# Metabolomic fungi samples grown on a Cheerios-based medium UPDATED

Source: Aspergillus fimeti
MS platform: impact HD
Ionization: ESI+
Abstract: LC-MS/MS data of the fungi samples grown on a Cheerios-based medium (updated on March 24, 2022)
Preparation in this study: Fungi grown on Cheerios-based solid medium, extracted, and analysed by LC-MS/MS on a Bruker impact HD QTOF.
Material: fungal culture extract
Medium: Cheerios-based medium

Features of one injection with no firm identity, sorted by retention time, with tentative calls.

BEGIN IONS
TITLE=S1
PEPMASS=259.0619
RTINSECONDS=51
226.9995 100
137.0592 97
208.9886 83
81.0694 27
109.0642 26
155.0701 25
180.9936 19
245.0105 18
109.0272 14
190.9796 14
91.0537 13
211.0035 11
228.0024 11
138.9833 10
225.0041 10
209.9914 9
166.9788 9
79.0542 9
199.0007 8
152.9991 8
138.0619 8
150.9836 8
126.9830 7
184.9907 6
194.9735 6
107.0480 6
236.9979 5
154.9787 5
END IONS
Reads as iron adduct ion (FeC10H19O4+). (p = 0.83)

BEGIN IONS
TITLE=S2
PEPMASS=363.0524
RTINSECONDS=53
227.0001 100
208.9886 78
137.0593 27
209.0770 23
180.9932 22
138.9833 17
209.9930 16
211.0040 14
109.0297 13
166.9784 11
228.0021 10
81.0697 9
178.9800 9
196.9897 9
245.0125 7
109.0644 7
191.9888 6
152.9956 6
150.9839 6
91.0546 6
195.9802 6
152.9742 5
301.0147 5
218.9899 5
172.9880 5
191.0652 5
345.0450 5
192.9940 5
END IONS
Small ions: 109.0644 C7H9O+, 81.0697 C6H9+. Candidate ion formulas, none certain: C11H16N4O6PS+ 0.10. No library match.

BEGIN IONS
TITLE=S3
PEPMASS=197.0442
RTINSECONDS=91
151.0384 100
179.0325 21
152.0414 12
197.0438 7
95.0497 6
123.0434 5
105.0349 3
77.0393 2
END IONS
C9H9O5+; most likely C9H8O5 as [M+H]+. No structure assigned. (p = 0.76).
Ranked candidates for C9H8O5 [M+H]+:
Epicoccone B, Cc1c(O)c(O)c(O)c2c1COC2=O: 0.08
4,5,6-trihydroxy-7-methylphthalide, Cc1c(O)c(O)c(O)c2c1C(=O)OC2: 0.04
Cc1cc(=O)c(O)c(O)c(O)c1C=O (in silico): 0.03
none of these: 0.85
Peak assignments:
m/z 95.0497 C6H7O+
m/z 123.0434 C7H7O2+
m/z 151.0384 C8H7O3+
m/z 197.0438 C9H9O5+ precursor

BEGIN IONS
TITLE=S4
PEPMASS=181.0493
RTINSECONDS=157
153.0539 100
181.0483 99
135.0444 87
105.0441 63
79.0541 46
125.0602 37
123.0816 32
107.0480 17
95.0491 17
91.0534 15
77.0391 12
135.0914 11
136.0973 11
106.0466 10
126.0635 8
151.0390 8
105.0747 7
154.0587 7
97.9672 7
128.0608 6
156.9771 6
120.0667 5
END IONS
C9H9O4+; most likely C9H8O4 as [M+H]+. No structure assigned. (p = 0.70).
Peak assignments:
m/z 77.0391 C6H5+
m/z 79.0541 C6H7+
m/z 91.0534 C7H7+
m/z 95.0491 C6H7O+
m/z 125.0602 C7H9O2+
m/z 135.0444 C8H7O2+
m/z 151.0390 C8H7O3+
m/z 153.0539 C8H9O3+
m/z 181.0483 C9H9O4+ precursor

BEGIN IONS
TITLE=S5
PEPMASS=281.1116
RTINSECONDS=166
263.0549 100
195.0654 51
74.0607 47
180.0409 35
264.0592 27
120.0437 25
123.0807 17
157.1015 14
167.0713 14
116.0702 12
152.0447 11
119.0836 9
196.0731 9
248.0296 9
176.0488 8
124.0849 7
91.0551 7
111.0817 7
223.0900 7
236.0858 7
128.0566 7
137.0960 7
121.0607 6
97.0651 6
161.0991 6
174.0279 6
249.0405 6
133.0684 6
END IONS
Small ions: 137.0960 C9H13O+, 123.0807 C8H11O+, 120.0437 C7H6NO+, 116.0702 C5H10NO2+, 97.0651 C6H9O+. Formula: undetermined. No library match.

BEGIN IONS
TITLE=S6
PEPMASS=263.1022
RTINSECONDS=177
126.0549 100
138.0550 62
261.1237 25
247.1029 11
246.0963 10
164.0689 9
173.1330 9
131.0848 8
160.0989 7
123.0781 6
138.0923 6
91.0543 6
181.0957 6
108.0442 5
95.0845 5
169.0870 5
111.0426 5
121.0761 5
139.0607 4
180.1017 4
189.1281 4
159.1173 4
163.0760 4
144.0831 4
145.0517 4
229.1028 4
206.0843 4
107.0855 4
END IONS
Tentative composition C13H15N2O4+. (p = 0.71).
Peak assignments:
m/z 91.0543 C7H7+
m/z 95.0845 C7H11+
m/z 108.0442 C6H6NO+
m/z 121.0761 C7H9N2+
m/z 126.0549 C6H8NO2+
m/z 131.0848 C10H11+
m/z 138.0550 C7H8NO2+
m/z 159.1173 C12H15+
m/z 163.0760 C10H11O2+
m/z 180.1017 C10H14NO2+

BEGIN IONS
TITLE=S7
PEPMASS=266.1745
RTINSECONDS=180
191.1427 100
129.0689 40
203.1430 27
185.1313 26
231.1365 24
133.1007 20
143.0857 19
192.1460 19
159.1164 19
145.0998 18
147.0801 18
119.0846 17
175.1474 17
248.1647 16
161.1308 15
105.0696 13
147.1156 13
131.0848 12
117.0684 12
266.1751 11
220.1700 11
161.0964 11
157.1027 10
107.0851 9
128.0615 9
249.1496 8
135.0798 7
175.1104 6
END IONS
C15H24NO3+; most likely C15H23NO3 as [M+H]+. No structure assigned. (p = 0.75).
Peak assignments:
m/z 105.0696 C8H9+
m/z 107.0851 C8H11+
m/z 119.0846 C9H11+
m/z 129.0689 C10H9+
m/z 131.0848 C10H11+
m/z 133.1007 C10H13+
m/z 135.0798 C9H11O+
m/z 143.0857 C11H11+
m/z 147.0801 C10H11O+
m/z 147.1156 C11H15+
m/z 159.1164 C12H15+
m/z 161.0964 C11H13O+
m/z 175.1104 C12H15O+
m/z 175.1474 C13H19+
m/z 185.1313 C14H17+
m/z 191.1427 C13H19O+
m/z 203.1430 C14H19O+
m/z 220.1700 C14H22NO+
m/z 231.1365 C15H19O2+
m/z 248.1647 C15H22NO2+
m/z 266.1751 C15H24NO3+ precursor

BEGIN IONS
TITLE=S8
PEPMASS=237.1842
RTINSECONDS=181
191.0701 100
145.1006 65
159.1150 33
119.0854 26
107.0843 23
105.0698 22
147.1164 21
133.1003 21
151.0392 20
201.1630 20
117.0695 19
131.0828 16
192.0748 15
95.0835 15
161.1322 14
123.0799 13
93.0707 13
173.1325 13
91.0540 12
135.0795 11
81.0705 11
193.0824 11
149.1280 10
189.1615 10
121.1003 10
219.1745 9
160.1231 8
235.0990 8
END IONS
Tentative composition C15H25O2+. Some main peaks are unassigned, so the spectrum may be mixed.
